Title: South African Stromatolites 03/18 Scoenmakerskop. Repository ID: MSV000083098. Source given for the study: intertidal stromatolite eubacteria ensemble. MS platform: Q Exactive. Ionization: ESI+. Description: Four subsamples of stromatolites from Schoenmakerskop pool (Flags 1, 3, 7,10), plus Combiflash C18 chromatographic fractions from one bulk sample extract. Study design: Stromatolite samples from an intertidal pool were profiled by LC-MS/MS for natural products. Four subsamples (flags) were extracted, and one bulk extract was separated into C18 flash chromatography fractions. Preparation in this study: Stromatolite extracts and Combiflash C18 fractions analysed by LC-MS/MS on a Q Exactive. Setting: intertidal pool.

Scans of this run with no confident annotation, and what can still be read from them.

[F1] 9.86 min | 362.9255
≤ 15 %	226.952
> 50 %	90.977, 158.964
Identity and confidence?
Probably not a sample metabolite as such: salt cluster ion, C5H5O10Na6+.

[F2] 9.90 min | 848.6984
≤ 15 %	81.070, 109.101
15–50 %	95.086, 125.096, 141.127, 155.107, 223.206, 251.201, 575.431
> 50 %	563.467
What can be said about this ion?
Best ion formula, uncertain: C51H94NO8+.
Annotated peaks: 81.070 C6H9+ | 95.086 C7H11+ | 109.101 C8H13+ | 125.096 C8H13O+ | 141.127 C9H17O+ | 155.107 C9H15O2+ | 223.206 C15H27O+ | 251.201 C16H27O2+ | 563.467 C35H63O5+ | 575.431 C35H59O6+

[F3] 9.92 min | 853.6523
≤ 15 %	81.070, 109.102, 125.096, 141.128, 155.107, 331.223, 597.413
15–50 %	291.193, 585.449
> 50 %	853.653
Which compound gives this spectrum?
Best ion formula, uncertain: C51H90NaO8+.
Annotated peaks: 81.070 C6H9+ | 109.102 C8H13+ | 125.096 C8H13O+ | 141.128 C9H17O+ | 155.107 C9H15O2+ | 291.193 C16H28NaO3+ | 585.449 C35H62NaO5+ | 597.413 C35H58NaO6+ | 853.653 C51H90NaO8+ precursor

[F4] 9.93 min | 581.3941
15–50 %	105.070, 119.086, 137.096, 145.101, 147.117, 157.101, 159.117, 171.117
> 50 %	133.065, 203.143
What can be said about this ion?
By mass alone: 171.117 C13H15+, 159.117 C12H15+, 157.101 C12H13+, 147.117 C11H15+, 145.101 C11H13+, 137.096 C9H13O+, 119.086 C9H11+, 105.070 C8H9+. No confident formula. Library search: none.

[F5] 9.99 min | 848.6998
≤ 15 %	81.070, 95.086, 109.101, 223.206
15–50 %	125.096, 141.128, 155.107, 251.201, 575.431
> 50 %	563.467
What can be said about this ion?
Best ion formula, uncertain: C51H94NO8+.
Annotated peaks: 81.070 C6H9+ | 95.086 C7H11+ | 109.101 C8H13+ | 125.096 C8H13O+ | 141.128 C9H17O+ | 155.107 C9H15O2+ | 223.206 C15H27O+ | 251.201 C16H27O2+ | 563.467 C35H63O5+ | 575.431 C35H59O6+

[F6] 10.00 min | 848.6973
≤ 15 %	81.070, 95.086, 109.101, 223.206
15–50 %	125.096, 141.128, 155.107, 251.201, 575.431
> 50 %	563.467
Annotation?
Best ion formula, uncertain: C51H94NO8+.
Annotated peaks: 81.070 C6H9+ | 95.086 C7H11+ | 109.101 C8H13+ | 125.096 C8H13O+ | 141.128 C9H17O+ | 155.107 C9H15O2+ | 223.206 C15H27O+ | 251.201 C16H27O2+ | 563.467 C35H63O5+ | 575.431 C35H59O6+

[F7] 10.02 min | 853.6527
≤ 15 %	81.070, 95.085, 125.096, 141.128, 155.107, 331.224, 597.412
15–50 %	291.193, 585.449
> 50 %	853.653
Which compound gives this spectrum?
Best ion formula, uncertain: C51H90NaO8+.
Annotated peaks: 81.070 C6H9+ | 95.085 C7H11+ | 125.096 C8H13O+ | 141.128 C9H17O+ | 155.107 C9H15O2+ | 291.193 C16H28NaO3+ | 331.224 C19H32NaO3+ | 585.449 C35H62NaO5+ | 597.412 C35H58NaO6+ | 853.653 C51H90NaO8+ precursor

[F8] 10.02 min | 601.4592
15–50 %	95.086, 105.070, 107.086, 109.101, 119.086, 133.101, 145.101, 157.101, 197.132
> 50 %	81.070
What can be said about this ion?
Formula candidates: C34H66O6P+, score 0.56; C36H61N2O5+, score 0.20. The first would be C34H65O6P as [M+H]+. Assuming C34H66O6P+: assigned ions: 197.132 C15H17+, 157.101 C12H13+, 145.101 C11H13+, 133.101 C10H13+, 119.086 C9H11+, 109.101 C8H13+, 107.086 C8H11+, 105.070 C8H9+, 95.086 C7H11+, 81.070 C6H9+. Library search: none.

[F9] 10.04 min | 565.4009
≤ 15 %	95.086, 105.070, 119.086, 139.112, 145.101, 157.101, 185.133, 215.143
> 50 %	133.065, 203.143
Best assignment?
By mass alone: 157.101 C12H13+, 145.101 C11H13+, 139.112 C9H15O+, 119.086 C9H11+, 105.070 C8H9+, 95.086 C7H11+. No confident formula. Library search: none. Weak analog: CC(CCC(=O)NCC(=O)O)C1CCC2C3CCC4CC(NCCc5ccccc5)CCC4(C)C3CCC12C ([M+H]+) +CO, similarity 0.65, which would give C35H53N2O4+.

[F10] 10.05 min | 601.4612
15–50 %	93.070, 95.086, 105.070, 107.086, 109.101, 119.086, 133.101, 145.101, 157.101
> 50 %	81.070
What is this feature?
Formula candidates: C41H61O3+, score 0.66; C33H65N2O5S+, score 0.12; C34H66O6P+, score 0.12. The first would be C41H60O3 as [M+H]+. Assuming C41H61O3+: peaks explained: 157.101 C12H13+, 145.101 C11H13+, 133.101 C10H13+, 119.086 C9H11+, 109.101 C8H13+, 107.086 C8H11+, 105.070 C8H9+, 95.086 C7H11+, 93.070 C7H9+, 81.070 C6H9+. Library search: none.

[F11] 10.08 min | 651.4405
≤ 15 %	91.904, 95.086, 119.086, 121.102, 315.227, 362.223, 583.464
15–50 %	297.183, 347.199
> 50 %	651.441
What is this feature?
By mass alone: 119.086 C9H11+, 95.086 C7H11+. No confident formula. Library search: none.

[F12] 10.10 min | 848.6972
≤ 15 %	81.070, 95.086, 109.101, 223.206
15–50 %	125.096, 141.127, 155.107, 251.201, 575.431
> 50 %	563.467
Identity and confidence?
Best ion formula, uncertain: C51H94NO8+.
Annotated peaks: 81.070 C6H9+ | 95.086 C7H11+ | 109.101 C8H13+ | 125.096 C8H13O+ | 141.127 C9H17O+ | 155.107 C9H15O2+ | 223.206 C15H27O+ | 251.201 C16H27O2+ | 563.467 C35H63O5+ | 575.431 C35H59O6+

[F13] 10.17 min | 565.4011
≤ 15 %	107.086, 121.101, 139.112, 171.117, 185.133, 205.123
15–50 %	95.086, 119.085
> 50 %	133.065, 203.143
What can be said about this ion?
Formula candidates: C35H53N2O4+, score 0.60. Assuming C35H53N2O4+: assigned ions: 205.123 C13H17O2+, 203.143 C14H19O+, 185.133 C14H17+, 171.117 C13H15+, 139.112 C9H15O+, 133.065 C9H9O+, 121.101 C9H13+, 119.085 C9H11+, 107.086 C8H11+, 95.086 C7H11+. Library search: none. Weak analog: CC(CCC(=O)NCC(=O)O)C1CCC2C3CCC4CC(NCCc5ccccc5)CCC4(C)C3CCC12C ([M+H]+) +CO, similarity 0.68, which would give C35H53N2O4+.

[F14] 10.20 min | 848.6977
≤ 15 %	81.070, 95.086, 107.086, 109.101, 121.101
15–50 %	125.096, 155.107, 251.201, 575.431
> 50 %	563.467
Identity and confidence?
Best ion formula, uncertain: C51H94NO8+.
Annotated peaks: 81.070 C6H9+ | 95.086 C7H11+ | 107.086 C8H11+ | 109.101 C8H13+ | 121.101 C9H13+ | 125.096 C8H13O+ | 155.107 C9H15O2+ | 251.201 C16H27O2+ | 563.467 C35H63O5+ | 575.431 C35H59O6+

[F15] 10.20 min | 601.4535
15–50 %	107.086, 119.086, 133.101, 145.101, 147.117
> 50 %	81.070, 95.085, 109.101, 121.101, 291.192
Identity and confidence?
By mass alone: 147.117 C11H15+, 145.101 C11H13+, 133.101 C10H13+, 121.101 C9H13+, 119.086 C9H11+, 109.101 C8H13+, 107.086 C8H11+, 95.085 C7H11+, 81.070 C6H9+. Formula candidates: C31H61N4O7+, score 0.09. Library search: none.

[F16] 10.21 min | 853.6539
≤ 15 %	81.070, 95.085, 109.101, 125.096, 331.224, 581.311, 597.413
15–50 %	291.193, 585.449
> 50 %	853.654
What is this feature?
Best ion formula, uncertain: C51H90NaO8+.
Annotated peaks: 81.070 C6H9+ | 95.085 C7H11+ | 109.101 C8H13+ | 125.096 C8H13O+ | 291.193 C16H28NaO3+ | 331.224 C19H32NaO3+ | 585.449 C35H62NaO5+ | 597.413 C35H58NaO6+ | 853.654 C51H90NaO8+ precursor

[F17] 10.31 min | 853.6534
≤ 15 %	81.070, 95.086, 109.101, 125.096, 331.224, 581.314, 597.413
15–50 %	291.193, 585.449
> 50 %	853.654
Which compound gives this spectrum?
Best ion formula, uncertain: C51H90NaO8+.
Annotated peaks: 81.070 C6H9+ | 95.086 C7H11+ | 109.101 C8H13+ | 125.096 C8H13O+ | 291.193 C16H28NaO3+ | 331.224 C19H32NaO3+ | 585.449 C35H62NaO5+ | 597.413 C35H58NaO6+ | 853.654 C51H90NaO8+ precursor

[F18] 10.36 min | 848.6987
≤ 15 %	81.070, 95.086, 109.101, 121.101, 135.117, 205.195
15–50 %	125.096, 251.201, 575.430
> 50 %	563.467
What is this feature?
Best ion formula, uncertain: C51H94NO8+.
Annotated peaks: 81.070 C6H9+ | 95.086 C7H11+ | 109.101 C8H13+ | 121.101 C9H13+ | 125.096 C8H13O+ | 135.117 C10H15+ | 205.195 C15H25+ | 251.201 C16H27O2+ | 563.467 C35H63O5+ | 575.430 C35H59O6+

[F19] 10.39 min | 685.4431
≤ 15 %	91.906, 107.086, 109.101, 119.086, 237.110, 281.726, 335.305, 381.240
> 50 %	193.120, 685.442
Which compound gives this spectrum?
By mass alone: 119.086 C9H11+, 109.101 C8H13+, 107.086 C8H11+. No confident formula. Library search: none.

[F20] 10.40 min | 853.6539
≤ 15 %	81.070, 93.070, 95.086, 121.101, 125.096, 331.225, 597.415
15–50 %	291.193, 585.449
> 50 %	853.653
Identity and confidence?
Best ion formula, uncertain: C51H90NaO8+.
Annotated peaks: 81.070 C6H9+ | 93.070 C7H9+ | 95.086 C7H11+ | 121.101 C9H13+ | 125.096 C8H13O+ | 291.193 C16H28NaO3+ | 331.225 C19H32NaO3+ | 585.449 C35H62NaO5+ | 597.415 C35H58NaO6+ | 853.653 C51H90NaO8+ precursor

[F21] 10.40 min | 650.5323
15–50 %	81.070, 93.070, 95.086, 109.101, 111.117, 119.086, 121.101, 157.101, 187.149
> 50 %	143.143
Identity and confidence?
By mass alone: 157.101 C12H13+, 143.143 C9H19O+, 121.101 C9H13+, 119.086 C9H11+, 111.117 C8H15+, 109.101 C8H13+, 95.086 C7H11+, 93.070 C7H9+, 81.070 C6H9+. No confident formula. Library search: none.

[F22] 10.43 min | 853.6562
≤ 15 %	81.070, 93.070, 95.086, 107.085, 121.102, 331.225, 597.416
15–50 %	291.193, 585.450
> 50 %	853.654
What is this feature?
Best ion formula, uncertain: C51H90NaO8+.
Annotated peaks: 81.070 C6H9+ | 93.070 C7H9+ | 95.086 C7H11+ | 107.085 C8H11+ | 121.102 C9H13+ | 291.193 C16H28NaO3+ | 331.225 C19H32NaO3+ | 853.654 C51H90NaO8+ precursor

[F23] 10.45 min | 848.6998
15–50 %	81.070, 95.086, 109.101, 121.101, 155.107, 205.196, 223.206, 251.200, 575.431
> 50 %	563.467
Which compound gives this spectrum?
Best ion formula, uncertain: C51H94NO8+.
Annotated peaks: 81.070 C6H9+ | 95.086 C7H11+ | 109.101 C8H13+ | 121.101 C9H13+ | 155.107 C9H15O2+ | 205.196 C15H25+ | 223.206 C15H27O+ | 251.200 C16H27O2+ | 563.467 C35H63O5+ | 575.431 C35H59O6+

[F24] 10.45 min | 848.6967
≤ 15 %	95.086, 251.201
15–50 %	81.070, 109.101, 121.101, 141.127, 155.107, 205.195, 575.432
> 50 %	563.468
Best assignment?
Best ion formula, uncertain: C51H94NO8+.
Annotated peaks: 81.070 C6H9+ | 95.086 C7H11+ | 109.101 C8H13+ | 121.101 C9H13+ | 141.127 C9H17O+ | 155.107 C9H15O2+ | 205.195 C15H25+ | 251.201 C16H27O2+ | 563.468 C35H63O5+ | 575.432 C35H59O6+

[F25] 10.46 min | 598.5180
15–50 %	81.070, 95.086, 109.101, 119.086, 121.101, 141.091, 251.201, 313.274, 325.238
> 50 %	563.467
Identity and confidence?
By mass alone: 141.091 C8H13O2+, 121.101 C9H13+, 119.086 C9H11+, 109.101 C8H13+, 95.086 C7H11+, 81.070 C6H9+. No confident formula. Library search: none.

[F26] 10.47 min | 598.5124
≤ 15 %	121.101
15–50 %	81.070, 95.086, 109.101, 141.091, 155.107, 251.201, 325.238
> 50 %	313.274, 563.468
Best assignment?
By mass alone: 155.107 C9H15O2+, 141.091 C8H13O2+, 121.101 C9H13+, 109.101 C8H13+, 95.086 C7H11+, 81.070 C6H9+. No confident formula. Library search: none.

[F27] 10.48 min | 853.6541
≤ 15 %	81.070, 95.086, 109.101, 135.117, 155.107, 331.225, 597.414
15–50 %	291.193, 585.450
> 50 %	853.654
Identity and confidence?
Best ion formula, uncertain: C51H90NaO8+.
Annotated peaks: 81.070 C6H9+ | 95.086 C7H11+ | 109.101 C8H13+ | 135.117 C10H15+ | 155.107 C9H15O2+ | 291.193 C16H28NaO3+ | 331.225 C19H32NaO3+ | 585.450 C35H62NaO5+ | 597.414 C35H58NaO6+ | 853.654 C51H90NaO8+ precursor

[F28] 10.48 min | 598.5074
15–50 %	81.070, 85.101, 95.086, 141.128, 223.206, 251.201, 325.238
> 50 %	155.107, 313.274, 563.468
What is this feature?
Best ion formula, uncertain: C35H68NO6+.
Annotated peaks: 81.070 C6H9+ | 85.101 C6H13+ | 95.086 C7H11+ | 141.128 C9H17O+ | 155.107 C9H15O2+ | 223.206 C15H27O+ | 251.201 C16H27O2+ | 313.274 C19H37O3+ | 325.238 C19H33O4+ | 563.468 C35H63O5+ loss of H2O + NH3

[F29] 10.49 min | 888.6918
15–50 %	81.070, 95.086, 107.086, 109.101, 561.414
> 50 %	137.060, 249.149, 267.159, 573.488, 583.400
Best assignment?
By mass alone: 137.060 C8H9O2+, 109.101 C8H13+, 107.086 C8H11+, 95.086 C7H11+, 81.070 C6H9+. No confident formula. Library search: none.

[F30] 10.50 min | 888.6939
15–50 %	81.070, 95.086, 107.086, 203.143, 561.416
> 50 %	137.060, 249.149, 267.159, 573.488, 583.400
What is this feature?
By mass alone: 107.086 C8H11+, 95.086 C7H11+, 81.070 C6H9+. No confident formula. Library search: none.

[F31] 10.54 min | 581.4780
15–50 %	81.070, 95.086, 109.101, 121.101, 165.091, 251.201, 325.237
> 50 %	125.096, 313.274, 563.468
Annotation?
Best ion formula, uncertain: C35H65O6+.
Annotated peaks: 81.070 C6H9+ | 95.086 C7H11+ | 109.101 C8H13+ | 121.101 C9H13+ | 125.096 C8H13O+ | 165.091 C10H13O2+ | 251.201 C16H27O2+ | 313.274 C19H37O3+ | 325.237 C19H33O4+ | 563.468 C35H63O5+ loss of H2O

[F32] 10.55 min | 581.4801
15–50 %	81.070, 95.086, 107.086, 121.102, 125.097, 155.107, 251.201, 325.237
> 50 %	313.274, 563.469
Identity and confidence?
Best ion formula, uncertain: C35H65O6+.
Annotated peaks: 81.070 C6H9+ | 95.086 C7H11+ | 107.086 C8H11+ | 121.102 C9H13+ | 125.097 C8H13O+ | 155.107 C9H15O2+ | 251.201 C16H27O2+ | 313.274 C19H37O3+ | 325.237 C19H33O4+ | 563.469 C35H63O5+ loss of H2O

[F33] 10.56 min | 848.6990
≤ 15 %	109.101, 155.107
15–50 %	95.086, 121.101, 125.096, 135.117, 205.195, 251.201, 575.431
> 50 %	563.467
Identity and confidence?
Best ion formula, uncertain: C51H94NO8+.
Annotated peaks: 95.086 C7H11+ | 109.101 C8H13+ | 121.101 C9H13+ | 125.096 C8H13O+ | 135.117 C10H15+ | 155.107 C9H15O2+ | 205.195 C15H25+ | 251.201 C16H27O2+ | 563.467 C35H63O5+ | 575.431 C35H59O6+

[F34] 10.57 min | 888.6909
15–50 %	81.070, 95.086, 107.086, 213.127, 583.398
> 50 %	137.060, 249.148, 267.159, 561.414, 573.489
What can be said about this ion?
By mass alone: 107.086 C8H11+, 95.086 C7H11+, 81.070 C6H9+. No confident formula. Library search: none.
